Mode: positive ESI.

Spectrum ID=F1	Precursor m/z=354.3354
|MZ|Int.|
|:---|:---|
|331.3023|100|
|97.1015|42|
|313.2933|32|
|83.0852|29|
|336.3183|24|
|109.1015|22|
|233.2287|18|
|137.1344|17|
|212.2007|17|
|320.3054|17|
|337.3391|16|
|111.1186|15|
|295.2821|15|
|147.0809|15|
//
Tentative composition C22H44NO2+. Elutes at 5.3 min.

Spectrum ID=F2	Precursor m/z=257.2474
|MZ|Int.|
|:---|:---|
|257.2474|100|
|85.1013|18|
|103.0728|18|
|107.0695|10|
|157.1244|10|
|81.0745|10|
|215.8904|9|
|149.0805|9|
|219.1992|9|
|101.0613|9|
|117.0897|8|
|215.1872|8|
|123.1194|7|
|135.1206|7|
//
Likely formula C16H32O2 ([M+H]+, ion C16H33O2+). Elutes at 5.4 min.

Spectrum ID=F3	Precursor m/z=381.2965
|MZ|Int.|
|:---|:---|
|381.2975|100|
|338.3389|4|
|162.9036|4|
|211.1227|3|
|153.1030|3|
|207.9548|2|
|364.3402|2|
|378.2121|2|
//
Ion formula C21H42NaO4+; adduct and structure open. Another ion of the same compound would help confirm this. Elutes at 5.5 min.

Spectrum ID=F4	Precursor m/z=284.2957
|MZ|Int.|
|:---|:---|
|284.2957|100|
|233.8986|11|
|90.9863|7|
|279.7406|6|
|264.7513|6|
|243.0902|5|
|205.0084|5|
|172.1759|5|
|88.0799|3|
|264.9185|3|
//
Tentative composition C18H38NO+. This scan alone may not settle the call. Elutes at 5.5 min.

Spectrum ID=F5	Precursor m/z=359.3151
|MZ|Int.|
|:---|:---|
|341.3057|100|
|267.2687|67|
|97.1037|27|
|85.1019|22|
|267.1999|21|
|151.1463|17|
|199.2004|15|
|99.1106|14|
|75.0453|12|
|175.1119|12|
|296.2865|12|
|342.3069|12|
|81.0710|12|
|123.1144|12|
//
Tentatively the lipid MG 18:0 (C21H42O4, [M+H]+). (p = 0.59). Elutes at 5.5 min.
Assigned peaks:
75.0453 C3H7O2+
81.0710 C6H9+
85.1019 C6H13+
151.1463 C11H19+
267.2687 C18H35O+
341.3057 C21H41O3+

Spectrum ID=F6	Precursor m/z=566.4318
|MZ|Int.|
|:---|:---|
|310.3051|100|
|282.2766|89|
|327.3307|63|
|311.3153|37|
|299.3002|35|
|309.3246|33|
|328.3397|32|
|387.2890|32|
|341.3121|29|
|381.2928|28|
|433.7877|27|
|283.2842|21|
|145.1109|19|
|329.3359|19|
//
Tentative composition C30H56N5O5+. This spectrum alone may not be enough to confirm it. (p = 0.50). Elutes at 5.6 min.
Chance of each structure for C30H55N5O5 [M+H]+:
O=C1CCCCCNC(=O)CCCCCNC(=O)CCCCCNC(=O)CCCCCNC(=O)CCCCCN1: 0.20
none of these: 0.80
Assigned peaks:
282.2766 C18H36NO+
283.2842 C16H35N4+
309.3246 C20H41N2+
311.3153 C18H39N4+
328.3397 C18H42N5+
341.3121 C20H41N2O2+
387.2890 C25H39O3+

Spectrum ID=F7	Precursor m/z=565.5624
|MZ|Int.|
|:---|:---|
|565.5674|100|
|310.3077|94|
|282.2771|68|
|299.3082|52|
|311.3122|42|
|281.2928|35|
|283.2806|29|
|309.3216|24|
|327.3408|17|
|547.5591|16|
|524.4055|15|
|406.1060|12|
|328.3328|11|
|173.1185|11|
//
Ion formula C36H73N2O2+; adduct and structure open. This scan alone may not settle the call. Elutes at 5.6 min.

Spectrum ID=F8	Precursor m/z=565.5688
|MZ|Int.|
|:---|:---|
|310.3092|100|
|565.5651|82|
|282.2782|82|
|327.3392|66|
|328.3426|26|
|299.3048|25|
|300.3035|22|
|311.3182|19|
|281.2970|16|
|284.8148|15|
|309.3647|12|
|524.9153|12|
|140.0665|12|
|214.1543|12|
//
[M+H]+ of C36H72N2O2; a weak lead is N-[2-(hexadecanoylamino)ethyl]octadecanamide, CCCCCCCCCCCCCCCCCC(=O)NCCNC(=O)CCCCCCCCCCCCCCC or something close to it. This scan alone may not settle the call. (p = 0.66). Elutes at 5.6 min.
Chance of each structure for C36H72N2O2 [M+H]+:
N-[2-(hexadecanoylamino)ethyl]octadecanamide, CCCCCCCCCCCCCCCCCC(=O)NCCNC(=O)CCCCCCCCCCCCCCC: 0.66
none of these: 0.34
Assigned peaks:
282.2782 C18H36NO+
299.3048 C18H39N2O+
310.3092 C20H40NO+
565.5651 precursor

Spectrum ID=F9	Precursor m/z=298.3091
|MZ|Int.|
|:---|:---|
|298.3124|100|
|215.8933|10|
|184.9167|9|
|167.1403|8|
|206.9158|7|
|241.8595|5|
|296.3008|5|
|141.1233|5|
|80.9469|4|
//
Tentative composition C19H40NO+. Elutes at 5.7 min.

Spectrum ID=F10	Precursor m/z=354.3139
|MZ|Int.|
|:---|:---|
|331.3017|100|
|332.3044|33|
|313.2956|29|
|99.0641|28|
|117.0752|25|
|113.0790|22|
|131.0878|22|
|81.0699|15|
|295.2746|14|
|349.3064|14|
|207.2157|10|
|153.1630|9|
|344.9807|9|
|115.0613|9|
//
Small ions: 153.1630 C11H21+, 81.0699 C6H9+. Elutes at 5.7 min.

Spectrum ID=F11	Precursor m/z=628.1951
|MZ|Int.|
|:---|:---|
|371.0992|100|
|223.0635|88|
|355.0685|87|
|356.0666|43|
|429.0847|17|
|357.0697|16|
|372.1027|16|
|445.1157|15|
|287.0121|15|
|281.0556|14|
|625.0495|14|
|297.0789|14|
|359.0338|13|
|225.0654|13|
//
Likely siloxane background ion. (p = 0.95). Elutes at 5.7 min.

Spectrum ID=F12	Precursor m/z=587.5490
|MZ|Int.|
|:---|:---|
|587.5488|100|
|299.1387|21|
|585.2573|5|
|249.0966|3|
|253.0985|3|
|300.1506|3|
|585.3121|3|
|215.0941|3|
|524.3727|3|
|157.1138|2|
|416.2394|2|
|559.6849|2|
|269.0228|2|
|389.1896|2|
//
Tentative composition C36H72N2NaO2+. Another ion of the same compound would help confirm this. Elutes at 5.8 min.

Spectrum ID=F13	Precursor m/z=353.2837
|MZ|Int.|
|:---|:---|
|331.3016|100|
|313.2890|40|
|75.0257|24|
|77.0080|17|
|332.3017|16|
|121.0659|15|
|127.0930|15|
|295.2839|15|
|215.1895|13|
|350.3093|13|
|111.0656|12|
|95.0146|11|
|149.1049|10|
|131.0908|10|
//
Unknown. Elutes at 5.8 min.

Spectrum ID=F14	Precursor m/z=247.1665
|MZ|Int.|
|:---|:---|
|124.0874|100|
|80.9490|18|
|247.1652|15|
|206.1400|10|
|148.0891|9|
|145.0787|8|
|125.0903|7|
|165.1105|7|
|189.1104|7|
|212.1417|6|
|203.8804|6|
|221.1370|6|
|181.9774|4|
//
Tentative composition C12H19N6+. This scan alone may not settle the call. (p = 0.90). Elutes at 5.8 min.
Assigned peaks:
124.0874 C6H10N3+
206.1400 C10H16N5+
247.1652 precursor

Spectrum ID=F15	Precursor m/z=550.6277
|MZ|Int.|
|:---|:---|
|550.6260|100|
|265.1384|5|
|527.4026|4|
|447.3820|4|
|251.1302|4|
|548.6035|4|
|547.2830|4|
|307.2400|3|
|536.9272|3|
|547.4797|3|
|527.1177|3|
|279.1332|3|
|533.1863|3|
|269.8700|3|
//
Tentative composition C38H80N+. This scan alone may not settle the call. Elutes at 5.8 min.

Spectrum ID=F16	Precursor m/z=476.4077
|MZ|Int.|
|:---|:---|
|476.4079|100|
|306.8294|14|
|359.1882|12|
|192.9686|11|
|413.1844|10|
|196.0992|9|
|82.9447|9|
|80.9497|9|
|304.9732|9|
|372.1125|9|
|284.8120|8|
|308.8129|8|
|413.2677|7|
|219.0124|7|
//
Ion formula C28H55NNaO3+; adduct and structure open. Another ion of the same compound would help confirm this. Elutes at 5.9 min.

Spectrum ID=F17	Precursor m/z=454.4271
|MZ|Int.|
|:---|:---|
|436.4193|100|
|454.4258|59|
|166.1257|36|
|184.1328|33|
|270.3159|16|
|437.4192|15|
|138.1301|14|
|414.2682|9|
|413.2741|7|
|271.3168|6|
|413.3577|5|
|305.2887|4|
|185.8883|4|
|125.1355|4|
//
Tentative composition C28H56NO3+. This scan alone may not settle the call. Elutes at 5.9 min.

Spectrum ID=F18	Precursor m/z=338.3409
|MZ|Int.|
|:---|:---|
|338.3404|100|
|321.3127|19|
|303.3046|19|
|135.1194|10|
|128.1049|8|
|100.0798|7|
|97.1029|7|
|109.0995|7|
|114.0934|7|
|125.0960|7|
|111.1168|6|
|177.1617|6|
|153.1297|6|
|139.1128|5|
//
Probably FA 22:1 amide, C22H43NO, as [M+H]+. (p = 0.89). Elutes at 5.9 min.
Assigned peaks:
109.0995 C8H13+
111.1168 C8H15+
125.0960 C8H13O+
128.1049 C7H14NO+
139.1128 C9H15O+
177.1617 C13H21+
303.3046 C22H39+
321.3127 C22H41O+
338.3404 precursor

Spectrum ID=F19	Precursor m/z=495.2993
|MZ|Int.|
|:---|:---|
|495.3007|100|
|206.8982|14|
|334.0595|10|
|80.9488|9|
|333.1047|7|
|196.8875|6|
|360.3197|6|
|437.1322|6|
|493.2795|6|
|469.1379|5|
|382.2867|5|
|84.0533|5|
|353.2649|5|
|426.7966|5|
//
Ion formula C29H45NaO3P+; adduct and structure open. Another ion of the same compound would help confirm this. Elutes at 5.9 min.

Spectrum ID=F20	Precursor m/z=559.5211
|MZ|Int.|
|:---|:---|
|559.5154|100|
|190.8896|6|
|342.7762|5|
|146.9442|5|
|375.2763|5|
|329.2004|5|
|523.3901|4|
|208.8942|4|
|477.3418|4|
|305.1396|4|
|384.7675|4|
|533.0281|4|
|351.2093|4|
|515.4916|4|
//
Tentative composition C34H68N2NaO2+. Another ion of the same compound would help confirm this. Elutes at 6.0 min.

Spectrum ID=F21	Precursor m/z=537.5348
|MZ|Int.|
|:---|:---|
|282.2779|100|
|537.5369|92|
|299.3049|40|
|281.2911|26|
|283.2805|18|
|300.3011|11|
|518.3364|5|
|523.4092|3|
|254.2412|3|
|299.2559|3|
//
[M+H]+ of C34H68N2O2; a weak lead is N-[2-(hexadecanoylamino)ethyl]hexadecanamide, CCCCCCCCCCCCCCCC(=O)NCCNC(=O)CCCCCCCCCCCCCCC or something close to it. This scan alone may not settle the call. (p = 0.63). Elutes at 6.0 min.
Chance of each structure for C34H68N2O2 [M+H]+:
N-[2-(hexadecanoylamino)ethyl]hexadecanamide, CCCCCCCCCCCCCCCC(=O)NCCNC(=O)CCCCCCCCCCCCCCC: 0.63
none of these: 0.37
Assigned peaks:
281.2911 C18H37N2+
282.2779 C18H36NO+
299.3049 C18H39N2O+
537.5369 precursor

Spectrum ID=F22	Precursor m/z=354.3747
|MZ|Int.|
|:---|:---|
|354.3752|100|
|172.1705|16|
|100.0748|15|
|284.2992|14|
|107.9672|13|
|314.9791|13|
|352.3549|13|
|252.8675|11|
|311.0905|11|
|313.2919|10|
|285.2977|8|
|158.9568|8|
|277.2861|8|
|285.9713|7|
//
Tentative composition C23H48NO+. This scan alone may not settle the call. Elutes at 6.1 min.

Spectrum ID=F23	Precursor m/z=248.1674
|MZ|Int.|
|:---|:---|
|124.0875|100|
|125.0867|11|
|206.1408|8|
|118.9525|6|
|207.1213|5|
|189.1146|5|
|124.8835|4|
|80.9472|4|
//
Tentative composition C12H19N6+. What was isolated is the M+1 isotope of that ion. (p = 0.82). Elutes at 6.2 min.

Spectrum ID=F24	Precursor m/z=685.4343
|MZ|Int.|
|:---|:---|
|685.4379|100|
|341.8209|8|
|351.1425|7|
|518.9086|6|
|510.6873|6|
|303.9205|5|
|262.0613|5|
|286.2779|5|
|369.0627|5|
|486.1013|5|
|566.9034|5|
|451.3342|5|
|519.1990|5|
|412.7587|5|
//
Ion formula C42H63NaO4P+; adduct and structure open. Another ion of the same compound would help confirm this. Elutes at 6.3 min.

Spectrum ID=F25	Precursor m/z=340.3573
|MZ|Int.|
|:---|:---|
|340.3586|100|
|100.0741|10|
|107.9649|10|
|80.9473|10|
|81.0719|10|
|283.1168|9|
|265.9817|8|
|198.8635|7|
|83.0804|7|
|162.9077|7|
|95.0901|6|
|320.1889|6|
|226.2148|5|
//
Tentative composition C22H46NO+. This scan alone may not settle the call. Elutes at 6.3 min.

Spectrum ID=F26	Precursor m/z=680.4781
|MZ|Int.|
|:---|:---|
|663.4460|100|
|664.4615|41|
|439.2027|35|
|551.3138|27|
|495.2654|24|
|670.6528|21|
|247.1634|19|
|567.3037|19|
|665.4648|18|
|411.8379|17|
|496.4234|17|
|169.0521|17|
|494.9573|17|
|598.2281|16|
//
Likely Tris(2,4-di-tert-butylphenyl)phosphate, CC(C)(C)c1ccc(OP(=O)(Oc2ccc(C(C)(C)C)cc2C(C)(C)C)Oc2ccc(C(C)(C)C)cc2C(C)(C)C)c(C(C)(C)C)c1 (C42H63O4P, [M+NH4]+). Elutes at 6.4 min.

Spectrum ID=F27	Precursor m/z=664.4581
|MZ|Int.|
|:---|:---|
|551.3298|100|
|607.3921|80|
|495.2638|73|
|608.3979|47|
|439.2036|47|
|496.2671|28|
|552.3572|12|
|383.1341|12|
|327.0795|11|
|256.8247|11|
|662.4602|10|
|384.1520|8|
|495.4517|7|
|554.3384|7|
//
Tentative composition C42H64O4P+. What was isolated is the M+1 isotope of that ion. (p = 0.78). Elutes at 6.4 min.

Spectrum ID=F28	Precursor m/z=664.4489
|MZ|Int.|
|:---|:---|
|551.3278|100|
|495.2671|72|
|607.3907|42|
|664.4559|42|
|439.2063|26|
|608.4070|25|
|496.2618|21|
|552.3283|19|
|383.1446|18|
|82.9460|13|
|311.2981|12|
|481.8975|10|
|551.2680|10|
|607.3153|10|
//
Tentative composition C42H64O4P+. What was isolated is the M+1 isotope of that ion. (p = 0.77). Elutes at 6.4 min.

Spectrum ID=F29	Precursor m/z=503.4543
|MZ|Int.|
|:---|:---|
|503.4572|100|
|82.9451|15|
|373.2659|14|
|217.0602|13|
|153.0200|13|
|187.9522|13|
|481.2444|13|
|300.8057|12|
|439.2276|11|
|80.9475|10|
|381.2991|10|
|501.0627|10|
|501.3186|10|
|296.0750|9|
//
Ion formula C30H60N2NaO2+; adduct and structure open. Another ion of the same compound would help confirm this. Elutes at 6.5 min.

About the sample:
Acquired on: maXis
Run type: blank
Title: DrugMetabolism
